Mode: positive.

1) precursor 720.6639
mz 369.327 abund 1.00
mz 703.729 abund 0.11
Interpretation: Tentative composition C49H86NO2+. A better scan would help confirm this. Much of the strong signal is not assigned to this ion. Retention time: 4417 s.

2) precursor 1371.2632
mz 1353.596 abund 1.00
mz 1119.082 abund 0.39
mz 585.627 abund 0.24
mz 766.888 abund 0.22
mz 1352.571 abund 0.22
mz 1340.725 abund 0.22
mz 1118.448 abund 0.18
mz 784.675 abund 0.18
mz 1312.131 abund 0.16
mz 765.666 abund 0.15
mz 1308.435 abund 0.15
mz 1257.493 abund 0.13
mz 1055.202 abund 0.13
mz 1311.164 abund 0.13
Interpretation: Tentative composition C94H164NO4+. This ion alone may not settle the call. Retention time: 4416 s.

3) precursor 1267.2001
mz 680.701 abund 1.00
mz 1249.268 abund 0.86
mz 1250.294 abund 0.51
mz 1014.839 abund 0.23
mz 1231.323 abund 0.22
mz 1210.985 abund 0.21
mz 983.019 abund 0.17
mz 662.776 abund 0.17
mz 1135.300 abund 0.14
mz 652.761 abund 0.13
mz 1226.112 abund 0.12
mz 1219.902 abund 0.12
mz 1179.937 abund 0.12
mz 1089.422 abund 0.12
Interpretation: Tentative composition C86H156NO4+. This ion alone may not settle the call. Retention time: 4418 s.

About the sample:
Sample origin: Homo sapiens
Instrument: LTQ Orbitrap Velos
Run details: method: lipidomics, positive mode, LTQ Orbitrap Velos, HSS T3 column; treatment: icMERS-CoV infection; extract: MPLEx chloroform/methanol, organic phase; material: primary human airway epithelial cells; time: 0 h
Project: Primary human airway epithelial cells lipidome response to an icMERS coronavirus
